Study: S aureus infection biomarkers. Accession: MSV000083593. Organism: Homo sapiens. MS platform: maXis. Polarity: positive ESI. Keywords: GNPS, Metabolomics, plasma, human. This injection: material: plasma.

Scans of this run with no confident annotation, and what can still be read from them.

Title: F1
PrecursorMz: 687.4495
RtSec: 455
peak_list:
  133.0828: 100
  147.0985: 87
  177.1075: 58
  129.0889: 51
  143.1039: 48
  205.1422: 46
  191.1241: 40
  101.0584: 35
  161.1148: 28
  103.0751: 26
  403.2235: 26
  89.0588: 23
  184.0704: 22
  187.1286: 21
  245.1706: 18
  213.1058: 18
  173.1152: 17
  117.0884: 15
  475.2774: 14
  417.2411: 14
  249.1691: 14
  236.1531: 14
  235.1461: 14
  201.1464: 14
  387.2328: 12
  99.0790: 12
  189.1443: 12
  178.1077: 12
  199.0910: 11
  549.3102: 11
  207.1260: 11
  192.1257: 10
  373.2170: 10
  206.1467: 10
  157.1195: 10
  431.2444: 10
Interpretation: Fragments with one fitting formula: 89.0588 C4H9O2+. Often a marker: 89.0588 (polyethylene glycol unit); isomers are possible.

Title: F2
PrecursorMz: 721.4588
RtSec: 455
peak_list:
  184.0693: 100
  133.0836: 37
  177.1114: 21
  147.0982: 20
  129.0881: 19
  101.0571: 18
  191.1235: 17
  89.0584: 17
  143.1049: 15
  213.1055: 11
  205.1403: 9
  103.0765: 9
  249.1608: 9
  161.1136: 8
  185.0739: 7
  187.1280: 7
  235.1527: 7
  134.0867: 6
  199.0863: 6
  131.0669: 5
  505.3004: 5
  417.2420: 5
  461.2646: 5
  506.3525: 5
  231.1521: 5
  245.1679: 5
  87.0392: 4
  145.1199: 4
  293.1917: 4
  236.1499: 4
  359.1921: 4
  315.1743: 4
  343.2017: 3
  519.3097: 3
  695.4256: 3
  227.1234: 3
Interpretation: Fragments with one fitting formula: 103.0765 C5H11O2+, 89.0584 C4H9O2+. Often a marker: 89.0584 (polyethylene glycol unit); isomers are possible.

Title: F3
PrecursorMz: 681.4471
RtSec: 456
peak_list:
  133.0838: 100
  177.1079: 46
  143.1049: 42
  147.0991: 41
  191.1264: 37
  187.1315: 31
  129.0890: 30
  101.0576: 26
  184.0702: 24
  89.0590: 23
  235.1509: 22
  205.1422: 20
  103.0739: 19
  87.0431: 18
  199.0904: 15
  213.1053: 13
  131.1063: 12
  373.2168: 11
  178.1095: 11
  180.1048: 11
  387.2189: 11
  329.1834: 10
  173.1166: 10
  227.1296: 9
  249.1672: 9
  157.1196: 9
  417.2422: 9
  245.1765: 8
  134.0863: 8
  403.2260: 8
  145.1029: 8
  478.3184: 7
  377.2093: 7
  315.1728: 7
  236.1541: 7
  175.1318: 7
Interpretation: Fragments with one fitting formula: 89.0590 C4H9O2+, 87.0431 C4H7O2+. Often a marker: 89.0590 (polyethylene glycol unit); isomers are possible.

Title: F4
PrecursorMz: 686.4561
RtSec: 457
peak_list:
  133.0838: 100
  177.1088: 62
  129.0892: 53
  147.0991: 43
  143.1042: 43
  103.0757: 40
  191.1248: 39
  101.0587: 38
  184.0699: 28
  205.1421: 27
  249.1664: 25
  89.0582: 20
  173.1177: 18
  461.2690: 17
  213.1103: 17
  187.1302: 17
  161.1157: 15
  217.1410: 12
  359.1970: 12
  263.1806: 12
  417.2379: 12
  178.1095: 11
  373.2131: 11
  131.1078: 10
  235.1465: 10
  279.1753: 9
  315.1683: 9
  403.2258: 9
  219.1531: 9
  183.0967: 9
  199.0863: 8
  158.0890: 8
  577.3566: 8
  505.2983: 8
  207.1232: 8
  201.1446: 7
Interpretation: Fragments with one fitting formula: 89.0582 C4H9O2+. Often a marker: 89.0582 (polyethylene glycol unit); isomers are possible.

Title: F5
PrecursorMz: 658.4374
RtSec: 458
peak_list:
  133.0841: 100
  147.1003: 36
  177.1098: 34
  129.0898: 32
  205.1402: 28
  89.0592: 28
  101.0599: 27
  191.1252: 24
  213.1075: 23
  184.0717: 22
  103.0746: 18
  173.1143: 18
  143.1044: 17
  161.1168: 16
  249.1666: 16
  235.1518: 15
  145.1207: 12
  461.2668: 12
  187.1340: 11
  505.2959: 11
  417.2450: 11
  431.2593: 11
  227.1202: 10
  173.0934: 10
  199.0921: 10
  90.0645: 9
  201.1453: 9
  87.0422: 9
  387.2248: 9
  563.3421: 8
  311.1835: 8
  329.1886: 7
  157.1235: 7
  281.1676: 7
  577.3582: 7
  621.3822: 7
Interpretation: Fragments with one fitting formula: 89.0592 C4H9O2+, 87.0422 C4H7O2+. Often a marker: 89.0592 (polyethylene glycol unit); isomers are possible.

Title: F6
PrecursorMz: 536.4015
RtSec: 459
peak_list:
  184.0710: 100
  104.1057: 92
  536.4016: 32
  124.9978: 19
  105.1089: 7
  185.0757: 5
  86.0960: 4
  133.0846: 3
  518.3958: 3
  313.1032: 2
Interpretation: A weak lead: LPC O-20:1, C28H58NO6P, [M+H]+. Estimated probability 0.56.
Peak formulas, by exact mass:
  86.0960 = C5H12N+
  104.1057 = C5H14NO+
  124.9978 = C2H6O4P+
  184.0710 = C5H15NO4P+
  536.4016 = C28H59NO6P+ (precursor)

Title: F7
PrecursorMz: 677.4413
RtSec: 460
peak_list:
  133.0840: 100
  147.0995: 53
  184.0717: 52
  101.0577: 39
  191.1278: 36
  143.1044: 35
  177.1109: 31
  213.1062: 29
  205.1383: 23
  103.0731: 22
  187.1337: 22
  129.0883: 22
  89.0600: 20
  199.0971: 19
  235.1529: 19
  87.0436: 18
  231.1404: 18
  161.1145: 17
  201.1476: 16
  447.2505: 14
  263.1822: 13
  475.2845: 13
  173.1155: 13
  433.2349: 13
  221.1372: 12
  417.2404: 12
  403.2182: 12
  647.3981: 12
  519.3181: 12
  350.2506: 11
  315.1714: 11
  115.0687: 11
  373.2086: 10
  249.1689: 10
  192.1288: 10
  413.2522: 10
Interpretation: Fragments with one fitting formula: 89.0600 C4H9O2+, 87.0436 C4H7O2+. Often a marker: 89.0600 (polyethylene glycol unit); isomers are possible.

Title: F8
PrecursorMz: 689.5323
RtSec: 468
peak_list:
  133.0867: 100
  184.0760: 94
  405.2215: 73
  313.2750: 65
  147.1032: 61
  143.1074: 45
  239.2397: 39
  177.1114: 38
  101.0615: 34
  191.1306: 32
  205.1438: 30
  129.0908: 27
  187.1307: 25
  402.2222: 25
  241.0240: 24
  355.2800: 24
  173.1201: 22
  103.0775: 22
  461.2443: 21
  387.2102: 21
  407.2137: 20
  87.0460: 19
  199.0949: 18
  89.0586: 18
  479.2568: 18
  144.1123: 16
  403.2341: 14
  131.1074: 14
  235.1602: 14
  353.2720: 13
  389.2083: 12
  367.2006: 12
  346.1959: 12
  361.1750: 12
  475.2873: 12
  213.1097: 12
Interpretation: Fragments with one fitting formula: 143.1074 C8H15O2+, 131.1074 C7H15O2+, 89.0586 C4H9O2+. Often a marker: 89.0586 (polyethylene glycol unit); isomers are possible.

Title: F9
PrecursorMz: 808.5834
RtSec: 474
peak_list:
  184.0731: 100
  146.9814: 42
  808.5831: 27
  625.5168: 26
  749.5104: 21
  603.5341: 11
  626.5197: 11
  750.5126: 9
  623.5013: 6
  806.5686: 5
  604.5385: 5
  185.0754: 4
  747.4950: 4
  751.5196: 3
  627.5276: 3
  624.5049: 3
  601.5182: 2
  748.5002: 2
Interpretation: Ion formula probably C44H84NNaO8P+. Another ion of the same compound would help confirm this. Estimated probability 0.68.
Peak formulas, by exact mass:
  146.9814 = C2H5NaO4P+
  749.5104 = C41H75NaO8P+ (loss of C3H9N)
  808.5831 = C44H84NNaO8P+ (precursor)

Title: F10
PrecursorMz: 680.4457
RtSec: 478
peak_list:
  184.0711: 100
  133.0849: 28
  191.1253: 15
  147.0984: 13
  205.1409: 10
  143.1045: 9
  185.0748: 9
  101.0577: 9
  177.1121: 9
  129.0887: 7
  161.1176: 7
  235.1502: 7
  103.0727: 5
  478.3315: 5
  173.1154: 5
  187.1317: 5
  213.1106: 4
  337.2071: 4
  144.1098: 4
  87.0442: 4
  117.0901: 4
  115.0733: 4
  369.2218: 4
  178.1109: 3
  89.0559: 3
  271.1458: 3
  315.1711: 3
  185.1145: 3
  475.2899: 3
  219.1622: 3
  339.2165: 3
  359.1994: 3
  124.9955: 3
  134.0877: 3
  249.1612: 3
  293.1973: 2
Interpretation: Ion formula probably C34H67NO10P+. Likely class: Glycerophospholipids. Estimated probability 0.59.
Peak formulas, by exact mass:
  101.0577 = C5H9O2+
  143.1045 = C8H15O2+
  161.1176 = C8H17O3+
  173.1154 = C9H17O3+
  184.0711 = C5H15NO4P+
  187.1317 = C10H19O3+
  191.1253 = C9H19O4+
  205.1409 = C10H21O4+
  213.1106 = C11H17O4+

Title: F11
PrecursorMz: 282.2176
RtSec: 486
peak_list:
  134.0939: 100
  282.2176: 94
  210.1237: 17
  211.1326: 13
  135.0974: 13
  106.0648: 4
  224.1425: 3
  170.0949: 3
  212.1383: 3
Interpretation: The ion is C20H28N+. A better scan would help confirm this. Much of the strong signal is not assigned to this ion.

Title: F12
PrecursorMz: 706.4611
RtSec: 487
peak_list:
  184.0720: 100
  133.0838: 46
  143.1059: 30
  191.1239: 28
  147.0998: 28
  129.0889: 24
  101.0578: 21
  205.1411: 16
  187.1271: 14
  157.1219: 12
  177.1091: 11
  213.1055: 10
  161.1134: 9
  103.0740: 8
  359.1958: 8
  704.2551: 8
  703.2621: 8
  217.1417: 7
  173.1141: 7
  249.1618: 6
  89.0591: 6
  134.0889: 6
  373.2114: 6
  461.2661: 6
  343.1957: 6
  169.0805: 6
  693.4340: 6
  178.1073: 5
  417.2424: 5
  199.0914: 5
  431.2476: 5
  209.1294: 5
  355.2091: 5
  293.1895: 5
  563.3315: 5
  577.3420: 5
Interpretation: Ion formula probably C36H69NO10P+. Estimated probability 0.52.
Peak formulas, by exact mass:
  101.0578 = C5H9O2+
  103.0740 = C5H11O2+
  129.0889 = C7H13O2+
  143.1059 = C8H15O2+
  147.0998 = C7H15O3+
  157.1219 = C9H17O2+
  178.1073 = C7H16NO4+
  184.0720 = C5H15NO4P+
  205.1411 = C10H21O4+
  217.1417 = C11H21O4+
  293.1895 = C21H25O+
  355.2091 = C19H31O6+
  461.2661 = C23H42O7P+
  563.3315 = C28H52O9P+
  577.3420 = C29H54O9P+

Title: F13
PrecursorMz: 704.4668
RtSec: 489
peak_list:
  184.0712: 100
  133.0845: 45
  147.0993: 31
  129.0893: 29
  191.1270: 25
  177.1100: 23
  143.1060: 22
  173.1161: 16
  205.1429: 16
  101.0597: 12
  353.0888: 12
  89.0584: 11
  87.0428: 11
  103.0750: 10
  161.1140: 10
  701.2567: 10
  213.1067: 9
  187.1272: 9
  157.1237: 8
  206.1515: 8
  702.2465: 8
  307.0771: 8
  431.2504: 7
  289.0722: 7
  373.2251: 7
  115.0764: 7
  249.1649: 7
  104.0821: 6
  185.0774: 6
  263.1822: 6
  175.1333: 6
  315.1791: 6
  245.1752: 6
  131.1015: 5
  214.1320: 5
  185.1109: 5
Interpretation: Fragments with one fitting formula: 115.0764 C6H11O2+, 104.0821 C3H10N3O+, 89.0584 C4H9O2+, 87.0428 C4H7O2+.

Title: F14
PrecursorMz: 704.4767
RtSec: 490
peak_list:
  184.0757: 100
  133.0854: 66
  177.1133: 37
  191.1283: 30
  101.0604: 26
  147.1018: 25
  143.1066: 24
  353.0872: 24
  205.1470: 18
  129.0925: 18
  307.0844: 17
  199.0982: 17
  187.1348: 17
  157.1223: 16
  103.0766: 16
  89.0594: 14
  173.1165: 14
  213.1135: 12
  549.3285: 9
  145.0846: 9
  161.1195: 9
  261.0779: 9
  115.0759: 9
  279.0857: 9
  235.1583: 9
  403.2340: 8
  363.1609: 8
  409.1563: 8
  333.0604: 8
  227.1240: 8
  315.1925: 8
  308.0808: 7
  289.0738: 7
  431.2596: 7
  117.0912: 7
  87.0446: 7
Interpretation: Fragments with one fitting formula: 89.0594 C4H9O2+, 87.0446 C4H7O2+.

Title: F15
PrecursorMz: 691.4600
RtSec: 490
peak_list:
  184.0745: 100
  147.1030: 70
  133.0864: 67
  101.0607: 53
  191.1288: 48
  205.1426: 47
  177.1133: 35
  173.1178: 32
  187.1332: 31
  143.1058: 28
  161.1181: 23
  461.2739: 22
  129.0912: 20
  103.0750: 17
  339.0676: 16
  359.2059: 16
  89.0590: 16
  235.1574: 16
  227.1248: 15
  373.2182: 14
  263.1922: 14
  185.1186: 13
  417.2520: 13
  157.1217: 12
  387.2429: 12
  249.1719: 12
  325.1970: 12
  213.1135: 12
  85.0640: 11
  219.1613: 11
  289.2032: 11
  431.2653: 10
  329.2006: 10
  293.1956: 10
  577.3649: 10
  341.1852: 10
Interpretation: Fragments with one fitting formula: 101.0607 C5H9O2+, 89.0590 C4H9O2+. Often a marker: 89.0590 (polyethylene glycol unit); isomers are possible.

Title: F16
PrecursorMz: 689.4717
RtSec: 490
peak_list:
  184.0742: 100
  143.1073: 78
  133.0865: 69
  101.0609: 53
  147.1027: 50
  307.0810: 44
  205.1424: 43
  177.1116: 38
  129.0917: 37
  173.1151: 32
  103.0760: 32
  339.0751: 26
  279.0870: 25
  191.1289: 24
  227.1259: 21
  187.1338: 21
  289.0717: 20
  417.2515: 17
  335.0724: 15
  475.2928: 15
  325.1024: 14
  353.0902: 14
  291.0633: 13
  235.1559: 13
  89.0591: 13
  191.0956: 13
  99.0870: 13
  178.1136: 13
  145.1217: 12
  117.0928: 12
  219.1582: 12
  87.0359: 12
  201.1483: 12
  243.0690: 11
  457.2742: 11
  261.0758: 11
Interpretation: Fragments with one fitting formula: 143.1073 C8H15O2+, 129.0917 C7H13O2+, 101.0609 C5H9O2+, 89.0591 C4H9O2+.
